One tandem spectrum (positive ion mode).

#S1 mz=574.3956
574.396 100 C30H56NO9+ precursor
233.190 12 C16H25O+
277.215 6 C18H29O2+
121.065 5 C8H9O+
557.367 4 C30H53O9+ (NH3 lost)
165.090 4 C10H13O2+
147.080 3 C10H11O+
309.207 2 C18H29O4+
135.079 2 C9H11O+
149.096 2 C10H13O+
Best ion formula, uncertain: C30H56NO9+. Estimated probability 0.51. Elutes at 6.7 min.

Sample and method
Organism: Cyanobacteria
Mass spectrometer: maXis
Study: Cyanobacteria Plate 32 33 34
Keywords: cyanobacterial extracts
